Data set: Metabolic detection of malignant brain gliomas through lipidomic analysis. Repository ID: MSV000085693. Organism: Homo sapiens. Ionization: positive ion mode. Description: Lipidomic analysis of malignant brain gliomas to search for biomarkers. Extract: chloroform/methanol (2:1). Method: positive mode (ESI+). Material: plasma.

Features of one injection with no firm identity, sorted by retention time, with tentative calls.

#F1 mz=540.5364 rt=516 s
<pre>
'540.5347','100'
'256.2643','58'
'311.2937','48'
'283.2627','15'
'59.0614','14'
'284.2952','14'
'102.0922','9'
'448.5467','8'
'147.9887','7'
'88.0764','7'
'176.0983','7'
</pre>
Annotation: Low-mass fragments fit 102.0922 C5H12NO+, 88.0764 C4H10NO+, 59.0614 C2H7N2+. Formula: undetermined. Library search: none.

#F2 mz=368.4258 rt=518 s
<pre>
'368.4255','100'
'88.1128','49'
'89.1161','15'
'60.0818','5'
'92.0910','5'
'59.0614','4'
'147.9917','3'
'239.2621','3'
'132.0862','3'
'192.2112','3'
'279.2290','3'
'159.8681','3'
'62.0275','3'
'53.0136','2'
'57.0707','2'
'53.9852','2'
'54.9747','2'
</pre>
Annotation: Low-mass fragments fit 88.1128 C5H14N+, 60.0818 C3H10N+, 59.0614 C2H7N2+. Formula: undetermined. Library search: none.

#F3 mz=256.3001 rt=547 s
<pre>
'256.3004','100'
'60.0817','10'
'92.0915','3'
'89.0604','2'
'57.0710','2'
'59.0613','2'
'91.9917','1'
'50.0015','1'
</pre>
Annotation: Likely formula C17H38N ([M]+, ion C17H38N+). Class: Organonitrogen compounds.
Peaks: 256.3004 = C17H38N+ (precursor); 60.0817 = C3H10N+; 57.0710 = C4H9+
Candidates for C17H38N [M]+, with the chance of each: Trimethyltetradecylammonium, CCCCCCCCCCCCCC[N+](C)(C)C 0.30; other 0.70

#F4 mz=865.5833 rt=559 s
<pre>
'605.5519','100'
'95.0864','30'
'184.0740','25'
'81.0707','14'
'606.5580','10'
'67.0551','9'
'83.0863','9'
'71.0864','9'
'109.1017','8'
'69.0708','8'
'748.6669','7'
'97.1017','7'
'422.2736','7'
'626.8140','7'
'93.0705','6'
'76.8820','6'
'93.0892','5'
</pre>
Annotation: Likely formula C45H85O13P ([M+H]+, ion C45H86O13P+).
Peaks: 605.5519 = C39H73O4+; 184.0740 = C9H12O4+•; 109.1017 = C8H13+; 97.1017 = C7H13+; 95.0864 = C7H11+; 93.0705 = C7H9+; 83.0863 = C6H11+; 81.0707 = C6H9+; 71.0864 = C5H11+; 69.0708 = C5H9+; 67.0551 = C5H7+

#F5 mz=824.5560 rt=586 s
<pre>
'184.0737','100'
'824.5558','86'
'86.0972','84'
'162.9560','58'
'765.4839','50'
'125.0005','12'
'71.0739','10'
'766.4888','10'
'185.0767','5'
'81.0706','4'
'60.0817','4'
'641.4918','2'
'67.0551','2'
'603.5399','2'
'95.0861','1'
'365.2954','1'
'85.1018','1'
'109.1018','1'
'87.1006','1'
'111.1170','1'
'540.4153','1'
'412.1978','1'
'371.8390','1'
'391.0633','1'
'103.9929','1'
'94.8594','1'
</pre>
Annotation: Neutral losses: C3H9N to 765.4839. Low-mass fragments fit 86.0972 C5H12N+. Formula: undetermined. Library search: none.

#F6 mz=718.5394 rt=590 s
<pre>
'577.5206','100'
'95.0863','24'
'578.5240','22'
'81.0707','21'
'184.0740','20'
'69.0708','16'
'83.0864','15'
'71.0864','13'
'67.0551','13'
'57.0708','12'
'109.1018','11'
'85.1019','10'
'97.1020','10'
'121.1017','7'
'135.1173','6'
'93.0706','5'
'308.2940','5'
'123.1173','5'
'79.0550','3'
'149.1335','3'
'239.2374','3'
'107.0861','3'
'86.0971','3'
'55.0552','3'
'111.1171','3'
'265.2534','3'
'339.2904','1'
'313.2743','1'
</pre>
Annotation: Composition C39H77NO8P+; not identified further. A better scan would help confirm this.
Peaks: 577.5206 = C37H69O4+; 184.0740 = C5H15NO4P+; 135.1173 = C10H15+; 123.1173 = C9H15+; 121.1017 = C9H13+; 109.1018 = C8H13+; 97.1020 = C7H13+; 95.0863 = C7H11+; 93.0706 = C7H9+; 85.1019 = C6H13+; 83.0864 = C6H11+; 81.0707 = C6H9+; 71.0864 = C5H11+; 69.0708 = C5H9+; 67.0551 = C5H7+; 57.0708 = C4H9+

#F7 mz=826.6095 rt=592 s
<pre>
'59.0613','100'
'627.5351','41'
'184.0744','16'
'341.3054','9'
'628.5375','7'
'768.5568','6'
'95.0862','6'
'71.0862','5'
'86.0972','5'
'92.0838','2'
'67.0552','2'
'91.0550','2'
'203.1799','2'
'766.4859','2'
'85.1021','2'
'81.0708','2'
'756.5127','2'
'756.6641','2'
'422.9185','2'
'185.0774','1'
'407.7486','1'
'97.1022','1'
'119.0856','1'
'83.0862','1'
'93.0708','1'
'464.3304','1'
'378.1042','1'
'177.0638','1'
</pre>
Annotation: Low-mass fragments fit 95.0862 C7H11+, 86.0972 C5H12N+, 71.0862 C5H11+, 59.0613 C2H7N2+. Formula: undetermined. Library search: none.

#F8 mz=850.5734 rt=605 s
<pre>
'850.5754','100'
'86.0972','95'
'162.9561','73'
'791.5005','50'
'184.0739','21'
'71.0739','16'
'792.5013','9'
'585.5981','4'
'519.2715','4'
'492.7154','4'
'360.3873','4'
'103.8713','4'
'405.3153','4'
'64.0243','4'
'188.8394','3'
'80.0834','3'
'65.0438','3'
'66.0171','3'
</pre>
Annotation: Probably PC 38:3, C46H86NO8P, as [M+K]+. This ion alone may not settle the call.
Peaks: 850.5754 = C46H86KNO8P+ (precursor); 791.5005 = C43H77KO8P+ loss of C3H9N; 585.5981 = C41H77O+; 162.9561 = C2H5KO4P+; 86.0972 = C5H12N+

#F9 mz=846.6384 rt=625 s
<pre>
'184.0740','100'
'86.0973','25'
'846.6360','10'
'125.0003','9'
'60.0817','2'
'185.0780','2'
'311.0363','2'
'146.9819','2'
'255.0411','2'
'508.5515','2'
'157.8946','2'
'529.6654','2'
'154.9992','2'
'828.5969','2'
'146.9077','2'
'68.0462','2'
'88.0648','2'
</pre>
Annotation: Best ion formula, uncertain: C50H89NO7P+. This ion alone may not settle the call.
Peaks: 846.6360 = C50H89NO7P+ (precursor); 184.0740 = C5H15NO4P+; 125.0003 = C2H6O4P+; 86.0973 = C5H12N+

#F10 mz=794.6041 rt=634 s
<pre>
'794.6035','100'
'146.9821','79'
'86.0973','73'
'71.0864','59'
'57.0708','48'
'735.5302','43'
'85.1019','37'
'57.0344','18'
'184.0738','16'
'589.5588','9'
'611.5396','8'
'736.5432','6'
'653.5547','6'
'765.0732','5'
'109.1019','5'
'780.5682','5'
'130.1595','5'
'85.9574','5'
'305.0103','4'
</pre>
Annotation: Probably PC O-36:2, C44H86NO7P, as [M+Na]+. This ion alone may not settle the call.
Peaks: 794.6035 = C44H86NNaO7P+ (precursor); 611.5396 = C39H72NaO3+; 146.9821 = C2H5NaO4P+; 130.1595 = C8H20N+; 109.1019 = C8H13+; 86.0973 = C5H12N+; 85.1019 = C6H13+; 71.0864 = C5H11+; 57.0708 = C4H9+; 57.0344 = C3H5O+

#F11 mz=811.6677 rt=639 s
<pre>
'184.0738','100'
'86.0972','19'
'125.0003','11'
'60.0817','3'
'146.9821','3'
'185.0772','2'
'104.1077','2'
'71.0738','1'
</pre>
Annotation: Probably SM 42:3;O2, C47H91N2O6P, as [M+H]+.
Peaks: 184.0738 = C5H15NO4P+; 125.0003 = C2H6O4P+; 86.0972 = C5H12N+

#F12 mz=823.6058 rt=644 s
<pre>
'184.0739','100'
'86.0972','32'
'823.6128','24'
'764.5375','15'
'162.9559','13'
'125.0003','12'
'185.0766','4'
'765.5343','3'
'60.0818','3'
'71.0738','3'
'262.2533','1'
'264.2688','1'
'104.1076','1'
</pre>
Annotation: Neutral losses: C3H9N to 764.5375. Low-mass fragments fit 86.0972 C5H12N+. Formula: undetermined. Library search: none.

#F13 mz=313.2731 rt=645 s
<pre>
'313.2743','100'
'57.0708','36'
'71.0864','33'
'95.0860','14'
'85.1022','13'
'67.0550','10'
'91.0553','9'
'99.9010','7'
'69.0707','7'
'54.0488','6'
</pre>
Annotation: Probably MG 16:0, C19H38O4, as [M+H-H2O]+.
Peaks: 313.2743 = C19H37O3+ (precursor); 95.0860 = C7H11+; 91.0553 = C7H7+; 85.1022 = C6H13+; 71.0864 = C5H11+; 69.0707 = C5H9+; 67.0550 = C5H7+; 57.0708 = C4H9+

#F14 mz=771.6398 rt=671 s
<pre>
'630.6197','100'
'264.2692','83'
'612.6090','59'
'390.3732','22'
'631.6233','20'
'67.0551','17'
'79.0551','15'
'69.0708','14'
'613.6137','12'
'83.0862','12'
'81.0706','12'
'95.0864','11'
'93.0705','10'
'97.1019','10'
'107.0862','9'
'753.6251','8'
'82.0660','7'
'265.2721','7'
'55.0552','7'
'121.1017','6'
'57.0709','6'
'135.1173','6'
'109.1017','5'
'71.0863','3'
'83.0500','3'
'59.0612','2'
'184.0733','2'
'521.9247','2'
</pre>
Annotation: Likely formula C44H87N2O6P ([M+H]+, ion C44H88N2O6P+). A better scan would help confirm this.
Peaks: 630.6197 = C42H80NO2+; 264.2692 = C18H34N+; 135.1173 = C10H15+; 121.1017 = C9H13+; 109.1017 = C8H13+; 107.0862 = C8H11+; 97.1019 = C7H13+; 95.0864 = C7H11+; 93.0705 = C7H9+; 83.0862 = C6H11+; 82.0660 = C5H8N+; 81.0706 = C6H9+; 79.0551 = C6H7+; 69.0708 = C5H9+; 67.0551 = C5H7+; 57.0709 = C4H9+; 55.0552 = C4H7+

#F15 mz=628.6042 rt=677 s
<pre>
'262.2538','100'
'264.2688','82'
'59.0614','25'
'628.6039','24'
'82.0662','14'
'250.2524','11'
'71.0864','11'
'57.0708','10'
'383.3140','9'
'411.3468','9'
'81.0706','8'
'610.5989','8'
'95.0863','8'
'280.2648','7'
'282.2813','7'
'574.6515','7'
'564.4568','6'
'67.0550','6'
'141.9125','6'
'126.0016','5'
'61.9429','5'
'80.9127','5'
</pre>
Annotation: Composition C42H78NO2+; not identified further. A better scan would help confirm this.
Peaks: 628.6039 = C42H78NO2+ (precursor); 282.2813 = C18H36NO+; 280.2648 = C18H34NO+; 262.2538 = C18H32N+; 95.0863 = C7H11+; 82.0662 = C5H8N+; 81.0706 = C6H9+; 71.0864 = C5H11+; 67.0550 = C5H7+; 57.0708 = C4H9+

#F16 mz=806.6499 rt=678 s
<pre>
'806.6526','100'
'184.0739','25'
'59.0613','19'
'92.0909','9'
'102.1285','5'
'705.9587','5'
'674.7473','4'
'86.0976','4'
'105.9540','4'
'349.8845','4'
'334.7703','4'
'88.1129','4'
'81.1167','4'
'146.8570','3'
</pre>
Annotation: Low-mass fragments fit 102.1285 C6H16N+, 88.1129 C5H14N+, 86.0976 C5H12N+, 59.0613 C2H7N2+. Formula: undetermined. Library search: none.

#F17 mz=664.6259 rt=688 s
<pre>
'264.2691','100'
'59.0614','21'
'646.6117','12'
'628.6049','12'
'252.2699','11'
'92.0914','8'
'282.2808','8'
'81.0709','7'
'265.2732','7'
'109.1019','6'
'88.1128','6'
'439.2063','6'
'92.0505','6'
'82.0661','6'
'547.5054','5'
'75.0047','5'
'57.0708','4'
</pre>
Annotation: Tentatively the lipid Cer 42:2;O3 (C42H81NO4, [M+H]+).
Peaks: 628.6049 = C42H78NO2+ loss of 2 H2O; 282.2808 = C18H36NO+; 264.2691 = C18H34N+; 252.2699 = C17H34N+; 109.1019 = C8H13+; 92.0505 = C6H6N+; 88.1128 = C5H14N+; 82.0661 = C5H8N+; 81.0709 = C6H9+; 57.0708 = C4H9+

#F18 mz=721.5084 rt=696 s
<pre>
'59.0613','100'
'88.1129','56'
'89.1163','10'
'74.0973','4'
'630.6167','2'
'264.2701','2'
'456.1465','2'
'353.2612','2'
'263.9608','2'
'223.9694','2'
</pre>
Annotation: Low-mass fragments fit 88.1129 C5H14N+, 59.0613 C2H7N2+. Formula: undetermined. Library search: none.

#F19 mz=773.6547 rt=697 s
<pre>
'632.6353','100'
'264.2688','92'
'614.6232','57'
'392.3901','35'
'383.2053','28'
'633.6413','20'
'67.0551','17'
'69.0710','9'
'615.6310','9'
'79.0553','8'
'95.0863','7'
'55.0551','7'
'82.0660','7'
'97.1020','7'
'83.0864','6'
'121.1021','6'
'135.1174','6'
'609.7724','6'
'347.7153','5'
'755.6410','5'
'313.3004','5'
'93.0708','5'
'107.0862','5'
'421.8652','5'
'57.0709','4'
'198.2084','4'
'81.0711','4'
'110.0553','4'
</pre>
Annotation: Likely formula C44H89N2O6P ([M+H]+, ion C44H90N2O6P+).
